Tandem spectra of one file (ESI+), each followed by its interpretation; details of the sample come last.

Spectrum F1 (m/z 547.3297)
89.059 [65] (C4H9O2+)
233.079 [125] (C13H13O4+)
263.079 [69] (C10H15O8+)
267.154 [191]
285.128 [59]
301.094 [95]
307.149 [142]
319.103 [195]
337.102 [1000] (C9H21O13+)
338.105 [157]
Annotation: [M+H]+ of C24H50O13, probably dodecaethylene glycol, OCCOCCOCCOCCOCCOCCOCCOCCOCCOCCOCCOCCO. Likely class: Organooxygen compounds. This scan alone may not settle the call. Retention 200 s.
Ranked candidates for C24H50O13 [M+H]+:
- dodecaethylene glycol, OCCOCCOCCOCCOCCOCCOCCOCCOCCOCCOCCOCCO 0.71
- something else 0.29

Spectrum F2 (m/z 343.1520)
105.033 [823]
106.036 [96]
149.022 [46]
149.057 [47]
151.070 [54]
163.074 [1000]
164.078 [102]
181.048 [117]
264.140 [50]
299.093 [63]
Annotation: The ion is C20H23O5+. This scan alone may not settle the call. Much of the strong signal is not assigned to this ion. Retention 203 s.

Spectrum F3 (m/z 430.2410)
99.043 [57] (C5H7O2+)
102.091 [77] (C5H12NO+)
115.037 [124] (C5H7O3+)
123.116 [170] (C9H15+)
159.064 [379] (C7H11O4+)
216.121 [1000] (C10H18NO4+)
217.124 [135]
242.137 [80] (C12H20NO4+)
301.131 [65] (C14H21O7+)
430.239 [130]
Annotation: [M+H]+ of C21H35NO8, probably COC(=O)CCC(=O)OCCN1C(C)(C)CC(OC(=O)CCC(=O)OC)CC1(C)C. Retention 206 s.
Ranked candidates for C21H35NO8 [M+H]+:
- COC(=O)CCC(=O)OCCN1C(C)(C)CC(OC(=O)CCC(=O)OC)CC1(C)C 0.77
- something else 0.23

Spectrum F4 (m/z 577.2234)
261.108 [138] (C13H18NaO4+)
263.078 [165] (C10H15O8+)
265.138 [529]
267.154 [272] (C13H24NaO4+)
337.102 [867] (C18H18NaO5+)
338.106 [150]
365.133 [500] (C20H22NaO5+)
366.134 [118]
541.172 [158]
577.221 [1000] (precursor)
Annotation: Tentatively Ssioriside, COc1cc(CC(CO)C(COC2OCC(O)C(O)C2O)Cc2cc(OC)c(O)c(OC)c2)cc(OC)c1O or a related isomer (C27H38O12, [M+Na]+). This ion alone may not settle the call. Retention 210 s.

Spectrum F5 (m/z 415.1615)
189.043 [45]
209.048 [64]
227.058 [325] (C10H11O6+)
228.062 [34]
245.068 [975] (C10H13O7+)
246.072 [102]
263.078 [1000] (C10H15O8+)
264.081 [123]
281.089 [78] (C10H17O9+)
415.163 [81] (precursor)
Annotation: Ion formula probably C19H27O10+. May be an in-source fragment. Retention 211 s.

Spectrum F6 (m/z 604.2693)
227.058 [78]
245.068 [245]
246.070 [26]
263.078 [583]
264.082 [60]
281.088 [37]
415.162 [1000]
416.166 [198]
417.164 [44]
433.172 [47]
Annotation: Ion C30H39N5NaO7+, likely [M+Na]+ of C30H39N5O7; structure open. This ion alone may not settle the call. Retention 213 s.

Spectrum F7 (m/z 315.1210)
95.050 [18]
105.034 [295] (C7H5O+ benzoyl)
106.035 [21]
107.048 [128] (C7H7O+)
133.063 [37]
147.079 [12]
149.059 [1000] (C9H9O2+)
150.063 [80]
227.057 [12]
245.066 [22]
Annotation: [M+H]+ of C18H18O5, probably Diethylene glycol dibenzoate, O=C(OCCOCCOC(=O)c1ccccc1)c1ccccc1. This scan alone may not settle the call. Retention 217 s.
Ranked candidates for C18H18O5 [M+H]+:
- Diethylene glycol dibenzoate, O=C(OCCOCCOC(=O)c1ccccc1)c1ccccc1 0.76
- something else 0.24

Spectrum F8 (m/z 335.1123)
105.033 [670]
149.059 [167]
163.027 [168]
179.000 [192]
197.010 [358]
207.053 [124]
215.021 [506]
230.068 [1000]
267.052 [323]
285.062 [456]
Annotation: Reads as metal adduct ion. Retention 223 s.

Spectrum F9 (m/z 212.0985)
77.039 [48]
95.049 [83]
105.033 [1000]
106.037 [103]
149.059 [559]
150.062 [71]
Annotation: Tentatively 2-(2-Hydroxyethoxy)ethyl benzoate, O=C(OCCOCCO)c1ccccc1 (C11H14O4, [M+H]+). The selected precursor is its M+1 isotope peak. Retention 224 s.

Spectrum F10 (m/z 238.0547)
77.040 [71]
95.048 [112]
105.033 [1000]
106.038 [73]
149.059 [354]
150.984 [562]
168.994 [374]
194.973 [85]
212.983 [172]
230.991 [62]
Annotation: Reads as iron adduct ion (FeC7H20NO2S+). Retention 226 s.

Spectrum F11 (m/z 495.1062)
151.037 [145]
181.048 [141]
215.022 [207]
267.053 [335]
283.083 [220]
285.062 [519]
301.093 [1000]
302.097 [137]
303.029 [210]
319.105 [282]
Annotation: Tentative formulas, best first: C21H23N2O10S+ (100% of fragment height). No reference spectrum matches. Retention 227 s.

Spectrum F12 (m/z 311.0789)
92.050 [219] (C6H6N+)
105.033 [86] (C7H5O+)
108.044 [364] (C6H6NO+)
149.059 [175]
154.060 [118] (C6H8N3O2+)
156.010 [397]
156.075 [1000] (C6H10N3O2+)
218.021 [88]
245.099 [113]
311.079 [178] (precursor)
Annotation: [M+H]+ of C12H14N4O4S, probably Sulfadimethoxine, COc1cc(NS(=O)(=O)c2ccc(N)cc2)nc(OC)n1. Likely class: Benzene and substituted derivatives. Retention 233 s.
Ranked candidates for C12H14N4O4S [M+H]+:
- Sulfadimethoxine, COc1cc(NS(=O)(=O)c2ccc(N)cc2)nc(OC)n1 0.78
- sulphamoprine, COc1cc(OC)nc(NS(=O)(=O)c2ccc(N)cc2)n1 0.09
- Sulfadoxine, COc1ncnc(NS(=O)(=O)c2ccc(N)cc2)c1OC 0.05
- something else 0.08

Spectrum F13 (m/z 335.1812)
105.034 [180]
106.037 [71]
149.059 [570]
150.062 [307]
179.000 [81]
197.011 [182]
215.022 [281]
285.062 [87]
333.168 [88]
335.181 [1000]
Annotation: Ion formula probably C17H28NaO5+. This ion alone may not settle the call. Retention 234 s.

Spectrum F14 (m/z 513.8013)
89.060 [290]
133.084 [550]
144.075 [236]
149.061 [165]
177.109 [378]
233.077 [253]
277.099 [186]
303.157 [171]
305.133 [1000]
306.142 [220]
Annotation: Small ions: 89.060 C4H9O2+. Commonly read as 89.060 (polyethylene glycol unit), though other structures fit. No formula scored well. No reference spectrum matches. Retention 236 s.

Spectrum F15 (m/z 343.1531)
105.033 [723] (C7H5O+)
106.037 [88]
109.068 [40]
137.094 [50]
149.094 [51]
153.092 [47] (C9H13O2+)
163.075 [1000] (C10H11O2+)
164.078 [134]
197.015 [42]
215.025 [43]
Annotation: Tentatively Di(propylene glycol) dibenzoate, CC(COCC(C)OC(=O)c1ccccc1)OC(=O)c1ccccc1 (C20H22O5, [M+H]+). Likely class: Benzene and substituted derivatives. Retention 239 s.
Ranked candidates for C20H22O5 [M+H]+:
- Di(propylene glycol) dibenzoate, CC(COCC(C)OC(=O)c1ccccc1)OC(=O)c1ccccc1 0.60
- 2-(2-benzoyloxypropoxy)propyl benzoate, CC(COC(=O)c1ccccc1)OCC(C)OC(=O)c1ccccc1 0.11
- 3-(3-benzoyloxypropoxy)propyl benzoate, O=C(OCCCOCCCOC(=O)c1ccccc1)c1ccccc1 0.10
- 2-(1-benzoyloxypropan-2-yloxy)propyl benzoate, CC(COC(=O)c1ccccc1)OC(C)COC(=O)c1ccccc1 0.09
- something else 0.10

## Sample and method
Sample origin: Homo sapiens
Instrument: maXis
Preparation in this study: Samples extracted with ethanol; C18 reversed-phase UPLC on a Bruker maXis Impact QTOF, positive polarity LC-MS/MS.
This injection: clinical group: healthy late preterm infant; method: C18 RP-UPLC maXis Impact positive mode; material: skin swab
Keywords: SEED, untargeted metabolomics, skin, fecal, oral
